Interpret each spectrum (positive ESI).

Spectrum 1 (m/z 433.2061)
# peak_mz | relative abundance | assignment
83.050 | 8 | C5H7O+
111.044 | 17 | C6H7O2+
127.075 | 5 | C7H11O2+
129.055 | 3 | 
155.070 | 100 | 
156.073 | 10 | 
173.081 | 22 | 
217.107 | 15 | C10H17O5+
389.180 | 8 | C18H29O9+ (loss of C2H4O)
433.206 | 27 | C20H33O10+ precursor
Assignment: Tentatively 1,4,7,14,17,20-hexaoxacyclohexacosane-8,13,21,26-tetrone, O=C1CCCCC(=O)OCCOCCOC(=O)CCCCC(=O)OCCOCCO1 (C20H32O10, [M+H]+). Likely class: Carboxylic acids and derivatives. Confidence 0.67. RT = 298 s.
Ranked candidates for C20H32O10 [M+H]+: 0.67 1,4,7,14,17,20-hexaoxacyclohexacosane-8,13,21,26-tetrone, O=C1CCCCC(=O)OCCOCCOC(=O)CCCCC(=O)OCCOCCO1 | 0.33 not listed

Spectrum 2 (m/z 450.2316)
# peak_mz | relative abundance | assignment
83.050 | 5 | C5H7O+
111.044 | 13 | C6H7O2+
127.075 | 4 | 
155.070 | 100 | 
156.074 | 10 | 
173.081 | 22 | 
217.107 | 18 | C10H17O5+
389.180 | 9 | C18H29O9+ (loss of C2H7NO)
433.206 | 70 | C20H33O10+ (loss of NH3)
434.210 | 20 | 
Assignment: [M+NH4]+ of C20H32O10, probably 1,4,7,14,17,20-hexaoxacyclohexacosane-8,13,21,26-tetrone, O=C1CCCCC(=O)OCCOCCOC(=O)CCCCC(=O)OCCOCCO1. Likely class: Carboxylic acids and derivatives. Confidence 0.74. RT = 300 s.
Ranked candidates for C20H32O10 [M+NH4]+: 0.74 1,4,7,14,17,20-hexaoxacyclohexacosane-8,13,21,26-tetrone, O=C1CCCCC(=O)OCCOCCOC(=O)CCCCC(=O)OCCOCCO1 | 0.26 not listed

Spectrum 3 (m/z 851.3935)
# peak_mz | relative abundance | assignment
83.050 | 10 | C5H7O+
111.044 | 43 | C6H7O2+
129.055 | 17 | C6H9O3+
155.070 | 100 | 
173.081 | 53 | 
185.081 | 11 | C9H13O4+
217.107 | 38 | C10H17O5+
229.107 | 10 | C11H17O5+
401.180 | 29 | C19H29O9+
433.206 | 15 | 
Assignment: Tentative composition C39H63O20+. Confidence 0.69. RT = 301 s

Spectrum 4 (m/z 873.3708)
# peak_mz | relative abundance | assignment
111.044 | 6 | C6H7O2+
114.092 | 3 | 
155.070 | 8 | 
158.118 | 2 | 
173.081 | 4 | 
217.107 | 3 | 
423.162 | 7 | 
473.199 | 16 | 
474.202 | 4 | 
873.372 | 100 | C39H62NaO20+ precursor
Assignment: Tentative composition C39H62NaO20+. Another ion of the same compound would help confirm this. Confidence 0.83. RT = 302 s

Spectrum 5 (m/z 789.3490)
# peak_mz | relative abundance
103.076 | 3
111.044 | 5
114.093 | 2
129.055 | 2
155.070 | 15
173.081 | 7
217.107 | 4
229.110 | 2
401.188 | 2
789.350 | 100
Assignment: Low-mass fragments fit 114.093 C6H12NO+. No confident formula. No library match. RT = 302 s

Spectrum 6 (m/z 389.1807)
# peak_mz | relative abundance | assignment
83.050 | 8 | C5H7O+
111.044 | 15 | C6H7O2+
113.060 | 15 | C6H9O2+
149.023 | 46 | C8H5O3+
155.070 | 100 | 
156.074 | 9 | 
173.081 | 27 | 
217.107 | 14 | C10H17O5+
329.159 | 10 | C16H25O7+ (loss of C2H4O2)
389.180 | 29 | C18H29O9+ precursor
Assignment: Tentatively 1,4,7,14,17-pentaoxacyclotricosane-8,13,18,23-tetrone, O=C1CCCCC(=O)OCCOC(=O)CCCCC(=O)OCCOCCO1 (C18H28O9, [M+H]+). Confidence 0.65. RT = 305 s.
Ranked candidates for C18H28O9 [M+H]+: 0.65 1,4,7,14,17-pentaoxacyclotricosane-8,13,18,23-tetrone, O=C1CCCCC(=O)OCCOC(=O)CCCCC(=O)OCCOCCO1 | 0.35 not listed

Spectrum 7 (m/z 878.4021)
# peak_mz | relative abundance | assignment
111.044 | 22 | C6H7O2+
149.071 | 35 | C8H9N2O+
155.070 | 100 | 
173.081 | 25 | 
193.097 | 30 | C10H13N2O2+
217.107 | 35 | 
219.076 | 45 | C11H11N2O3+
259.107 | 32 | C14H15N2O3+
365.170 | 28 | 
861.375 | 20 | C41H57N4O16+ (loss of NH3)
Assignment: Tentative composition C41H60N5O16+. Confidence 0.58. RT = 307 s

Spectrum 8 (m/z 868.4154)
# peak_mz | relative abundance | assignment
83.050 | 9 | C5H7O+
111.044 | 37 | C6H7O2+
129.055 | 15 | C6H9O3+
155.070 | 100 | 
173.081 | 50 | 
185.081 | 27 | C9H13O4+
217.107 | 41 | C10H17O5+
229.107 | 11 | C11H17O5+
401.180 | 32 | C19H29O9+
433.206 | 20 | 
Assignment: Tentative composition C39H66NO20+. Confidence 0.85. RT = 307 s

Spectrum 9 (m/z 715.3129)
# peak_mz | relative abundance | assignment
103.077 | 9 | C5H11O2+
111.044 | 7 | C6H7O2+
114.092 | 6 | 
155.070 | 21 | 
156.074 | 5 | 
158.118 | 7 | 
173.081 | 8 | 
217.107 | 8 | 
219.076 | 6 | 
715.314 | 100 | C32H52NaO16+ precursor
Assignment: C32H52NaO16+; most likely C32H52O16 as [M+Na]+. No structure assigned. Likely class: Carboxylic acids and derivatives. Another ion of the same compound would help confirm this. Confidence 0.89. RT = 308 s

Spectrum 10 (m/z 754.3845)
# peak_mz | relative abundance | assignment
83.050 | 6 | C5H7O+
111.044 | 15 | C6H7O2+
155.070 | 100 | 
156.073 | 8 | 
173.081 | 28 | 
217.107 | 28 | C10H17O5+
261.133 | 9 | C12H21O6+
433.206 | 8 | C20H33O10+
649.306 | 7 | C30H49O15+
693.332 | 11 | C32H53O16+ (loss of C2H7NO)
Assignment: C34H60NO17+; most likely C34H56O17 as [M+NH4]+. No structure assigned. Confidence 0.85. RT = 308 s

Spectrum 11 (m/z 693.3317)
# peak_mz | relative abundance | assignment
83.050 | 7 | C5H7O+
111.044 | 17 | C6H7O2+
129.055 | 5 | C6H9O3+
155.070 | 100 | 
156.073 | 9 | 
173.081 | 27 | 
217.107 | 25 | C10H17O5+
261.133 | 8 | C12H21O6+
649.306 | 6 | C30H49O15+ (loss of C2H4O)
693.332 | 5 | C32H53O16+ precursor
Assignment: C32H53O16+; most likely C32H52O16 as [M+H]+. No structure assigned. Confidence 0.77. RT = 309 s

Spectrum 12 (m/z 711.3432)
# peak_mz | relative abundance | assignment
83.050 | 6 | C5H7O+
111.044 | 18 | C6H7O2+
129.055 | 5 | C6H9O3+
155.070 | 100 | 
156.073 | 10 | 
173.081 | 36 | 
217.107 | 38 | C10H17O5+
261.133 | 12 | C12H21O6+
389.180 | 10 | C18H29O9+
433.206 | 13 | C20H33O10+
Assignment: Tentative composition C32H55O17+. Confidence 0.55. RT = 309 s

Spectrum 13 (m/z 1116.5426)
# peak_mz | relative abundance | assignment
83.050 | 6 | C5H7O+
111.044 | 17 | C6H7O2+
155.070 | 100 | 
156.074 | 8 | 
173.081 | 35 | 
217.107 | 33 | C10H17O5+
261.133 | 6 | C12H21O6+
389.180 | 9 | C18H29O9+
433.206 | 19 | 
649.306 | 8 | C30H49O15+
Assignment: Tentative composition C50H86NO26+. Confidence 0.67. RT = 310 s

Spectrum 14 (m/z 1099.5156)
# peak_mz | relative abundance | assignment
83.050 | 7 | C5H7O+
111.044 | 16 | C6H7O2+
155.070 | 100 | 
156.073 | 8 | 
173.081 | 34 | 
217.107 | 33 | C10H17O5+
261.133 | 7 | C12H21O6+
389.180 | 9 | C18H29O9+
433.206 | 16 | 
649.306 | 8 | C30H49O15+
Assignment: Tentative composition C50H83O26+. Confidence 0.51. RT = 310 s

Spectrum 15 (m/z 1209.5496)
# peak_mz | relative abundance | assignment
155.070 | 7 | 
156.075 | 1 | 
173.083 | 1 | 
217.110 | 3 | 
473.207 | 3 | C22H33O11+
543.252 | 2 | 
689.312 | 3 | 
759.355 | 2 | 
905.407 | 1 | 
1209.549 | 100 | C56H89O28+ precursor
Assignment: Tentative composition C56H89O28+. Another ion of the same compound would help confirm this. Confidence 0.73. RT = 311 s

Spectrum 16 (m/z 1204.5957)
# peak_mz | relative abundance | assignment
83.050 | 7 | C5H7O+
111.044 | 16 | C6H7O2+
155.070 | 100 | 
156.073 | 8 | 
173.081 | 25 | 
217.107 | 31 | C10H17O5+
261.133 | 10 | C12H21O6+
389.180 | 6 | C18H29O9+
433.206 | 19 | 
649.306 | 10 | 
Assignment: C54H94NO28+; most likely C54H90O28 as [M+NH4]+. No structure assigned. Confidence 0.77. RT = 313 s

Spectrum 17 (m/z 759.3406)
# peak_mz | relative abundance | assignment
89.061 | 2 | C4H9O2+
103.076 | 3 | C5H11O2+
111.044 | 4 | C6H7O2+
114.092 | 3 | 
155.070 | 16 | 
158.117 | 7 | 
173.083 | 5 | 
217.107 | 4 | 
219.080 | 2 | 
759.340 | 100 | C34H56NaO17+ precursor
Assignment: C34H56NaO17+; most likely C34H56O17 as [M+Na]+. No structure assigned. Another ion of the same compound would help confirm this. Confidence 0.79. RT = 314 s

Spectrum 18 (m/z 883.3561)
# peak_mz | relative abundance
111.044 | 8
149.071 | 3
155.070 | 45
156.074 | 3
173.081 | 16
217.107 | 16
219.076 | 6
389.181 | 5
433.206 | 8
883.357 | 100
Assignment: No confident formula. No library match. RT = 314 s

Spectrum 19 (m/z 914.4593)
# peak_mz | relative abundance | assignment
111.044 | 26 | C6H7O2+
115.076 | 9 | C6H11O2+
129.055 | 11 | C6H9O3+
155.070 | 100 | 
156.074 | 9 | 
161.081 | 10 | C7H13O4+
173.081 | 21 | 
187.096 | 32 | C9H15O4+
217.107 | 29 | C10H17O5+
433.207 | 22 | 
Assignment: C41H72NO21+; most likely C41H68O21 as [M+NH4]+. No structure assigned. Confidence 0.90. RT = 315 s

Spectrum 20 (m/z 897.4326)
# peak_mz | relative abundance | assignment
111.044 | 23 | C6H7O2+
129.055 | 9 | C6H9O3+
155.070 | 100 | 
156.074 | 8 | 
161.081 | 8 | C7H13O4+
173.081 | 20 | 
187.096 | 31 | C9H15O4+
217.107 | 28 | C10H17O5+
403.196 | 8 | C19H31O9+
433.206 | 18 | 
Assignment: Tentative composition C41H69O21+. Another ion of the same compound would help confirm this. Confidence 0.85. RT = 315 s

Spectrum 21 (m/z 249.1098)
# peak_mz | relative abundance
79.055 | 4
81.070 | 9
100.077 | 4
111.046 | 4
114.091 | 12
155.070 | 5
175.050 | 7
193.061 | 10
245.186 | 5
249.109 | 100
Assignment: Tentative composition C12H18NaO4+. A better scan would help confirm this. RT = 316 s

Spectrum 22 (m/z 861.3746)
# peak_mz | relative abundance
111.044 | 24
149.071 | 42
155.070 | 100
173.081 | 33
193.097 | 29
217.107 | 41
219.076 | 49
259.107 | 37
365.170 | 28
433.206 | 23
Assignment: No confident formula. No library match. RT = 317 s

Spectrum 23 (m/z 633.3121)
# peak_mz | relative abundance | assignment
83.050 | 9 | C5H7O+
101.060 | 7 | C5H9O2+
111.044 | 30 | C6H7O2+
129.055 | 13 | C6H9O3+
155.070 | 100 | 
156.074 | 10 | 
173.081 | 66 | 
217.107 | 37 | C10H17O5+
389.180 | 10 | C18H29O9+
633.311 | 12 | C30H49O14+ precursor
Assignment: Tentative composition C30H49O14+. Confidence 0.69. RT = 320 s

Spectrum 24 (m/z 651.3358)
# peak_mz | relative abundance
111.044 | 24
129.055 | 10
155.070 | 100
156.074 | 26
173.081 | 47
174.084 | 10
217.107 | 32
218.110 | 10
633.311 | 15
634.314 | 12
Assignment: Tentative composition C30H52NO14+. The selected precursor is its M+1 isotope peak. Confidence 0.67. RT = 320 s

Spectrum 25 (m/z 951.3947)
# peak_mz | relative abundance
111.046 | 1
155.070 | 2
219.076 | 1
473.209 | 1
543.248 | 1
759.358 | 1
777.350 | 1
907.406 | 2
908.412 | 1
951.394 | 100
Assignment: Losses from the precursor: CO2 to 907.406. Low-mass fragments fit 111.046 C6H7O2+. No confident formula. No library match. RT = 321 s

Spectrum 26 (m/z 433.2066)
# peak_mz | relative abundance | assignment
83.050 | 7 | C5H7O+
111.044 | 17 | C6H7O2+
119.086 | 6 | C9H11+
127.075 | 5 | C7H11O2+
155.070 | 100 | 
156.074 | 10 | 
173.081 | 21 | 
217.107 | 15 | C10H17O5+
389.180 | 8 | C18H29O9+ (loss of C2H4O)
433.207 | 30 | C20H33O10+ precursor
Assignment: Tentatively 1,4,7,14,17,20-hexaoxacyclohexacosane-8,13,21,26-tetrone, O=C1CCCCC(=O)OCCOCCOC(=O)CCCCC(=O)OCCOCCO1 (C20H32O10, [M+H]+). Likely class: Carboxylic acids and derivatives. Confidence 0.67. RT = 321 s.
Ranked candidates for C20H32O10 [M+H]+: 0.67 1,4,7,14,17,20-hexaoxacyclohexacosane-8,13,21,26-tetrone, O=C1CCCCC(=O)OCCOCCOC(=O)CCCCC(=O)OCCOCCO1 | 0.33 not listed

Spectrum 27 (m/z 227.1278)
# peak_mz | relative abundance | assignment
83.086 | 100 | C6H11+
84.089 | 8 | 
95.086 | 4 | 
107.086 | 8 | C8H11+
109.101 | 4 | 
116.144 | 52 | 
135.081 | 11 | C9H11O+ (loss of C3H8O3)
153.091 | 29 | C9H13O2+ (loss of C3H6O2)
169.051 | 3 | 
Assignment: Tentatively 1,6-Bis(acryloyloxy)hexane, C=CC(=O)OCCCCCCOC(=O)C=C (C12H18O4, [M+H]+). Confidence 0.60. RT = 322 s.
Ranked candidates for C12H18O4 [M+H]+: 0.60 1,6-Bis(acryloyloxy)hexane, C=CC(=O)OCCCCCCOC(=O)C=C | 0.40 not listed

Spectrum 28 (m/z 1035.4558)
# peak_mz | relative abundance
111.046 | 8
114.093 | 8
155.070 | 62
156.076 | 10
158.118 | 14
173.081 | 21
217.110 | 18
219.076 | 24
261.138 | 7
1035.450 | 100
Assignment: Low-mass fragments fit 114.093 C6H12NO+, 111.046 C6H7O2+. No confident formula. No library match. RT = 324 s

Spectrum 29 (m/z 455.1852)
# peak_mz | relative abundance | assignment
83.050 | 4 | C5H7O+
111.044 | 12 | C6H7O2+
129.055 | 4 | C6H9O3+
155.070 | 36 | 
156.074 | 4 | 
173.081 | 11 | 
208.102 | 9 | 
217.107 | 8 | 
261.106 | 5 | 
455.188 | 100 | C20H32NaO10+ precursor
Assignment: Tentatively Lactone G (AA-DEG), O=C1CCCCC(=O)OCCOCCO1 (C10H16O5, [2M+Na]+). Another ion of the same compound would help confirm this. Confidence 0.56. RT = 328 s

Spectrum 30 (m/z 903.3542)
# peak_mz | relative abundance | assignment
103.077 | 2 | C5H11O2+
111.045 | 4 | C6H7O2+
149.072 | 1 | C8H14K+
155.070 | 13 | 
156.075 | 1 | 
173.081 | 4 | 
217.111 | 3 | 
259.110 | 2 | 
433.212 | 1 | 
903.361 | 100 | C40H64KO20+ precursor
Assignment: Tentative composition C40H64KO20+. Another ion of the same compound would help confirm this. Confidence 0.74. RT = 328 s

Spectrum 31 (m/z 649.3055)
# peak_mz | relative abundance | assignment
83.050 | 7 | C5H7O+
111.044 | 16 | C6H7O2+
127.075 | 5 | C7H11O2+
129.055 | 5 | C6H9O3+
155.070 | 100 | 
156.074 | 10 | 
173.081 | 24 | 
217.107 | 28 | C10H17O5+
389.180 | 3 | 
649.306 | 12 | C30H49O15+ precursor
Assignment: Tentative composition C30H49O15+. Confidence 0.66. RT = 329 s.
Ranked candidates for C30H48O15 [M+H]+: 0.22 O=C1CCCCC(=O)OCCOCCOC(=O)CCCCC(=O)OCCOCCOC(=O)CCCCC(=O)OCCOCCO1 (in silico) | 0.78 not listed

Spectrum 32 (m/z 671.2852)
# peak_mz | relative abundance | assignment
83.050 | 2 | C5H7O+
103.076 | 4 | C5H11O2+
111.044 | 5 | C6H7O2+
114.092 | 6 | 
155.070 | 20 | 
156.074 | 2 | 
158.117 | 5 | 
173.081 | 6 | 
217.107 | 4 | 
671.288 | 100 | C30H48NaO15+ precursor
Assignment: C30H48NaO15+; most likely C30H48O15 as [M+Na]+. No structure assigned. Likely class: Carboxylic acids and derivatives. Another ion of the same compound would help confirm this. Confidence 0.88. RT = 330 s

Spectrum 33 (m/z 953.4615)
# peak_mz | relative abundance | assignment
83.050 | 8 | C5H7O+
111.044 | 15 | C6H7O2+
127.075 | 5 | C7H11O2+
129.055 | 5 | C6H9O3+
155.070 | 100 | 
156.074 | 9 | 
173.081 | 26 | 
217.107 | 22 | C10H17O5+
389.180 | 5 | C18H29O9+
433.206 | 6 | 
Assignment: Tentative composition C44H73O22+. Another ion of the same compound would help confirm this. Confidence 0.71. RT = 330 s

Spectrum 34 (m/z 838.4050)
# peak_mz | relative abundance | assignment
83.050 | 6 | C5H7O+
111.044 | 15 | C6H7O2+
155.070 | 100 | 
156.074 | 8 | 
173.081 | 33 | 
217.107 | 32 | C10H17O5+
389.180 | 9 | C18H29O9+
433.206 | 9 | 
821.379 | 16 | C38H61O19+ (loss of NH3)
822.382 | 9 | C37H60NO19+ (loss of CH4)
Assignment: C38H64NO19+; most likely C38H60O19 as [M+NH4]+. No structure assigned. Confidence 0.89. RT = 333 s

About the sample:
Organism or sample type: Homo sapiens
Mass spectrometer: Q Exactive
Study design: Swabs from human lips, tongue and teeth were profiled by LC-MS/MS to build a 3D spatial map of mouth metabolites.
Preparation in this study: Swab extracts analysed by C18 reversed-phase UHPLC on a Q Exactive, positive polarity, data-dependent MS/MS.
Material: mouth swab
Method: C18 RP-UHPLC, Q Exactive, positive mode
Dataset: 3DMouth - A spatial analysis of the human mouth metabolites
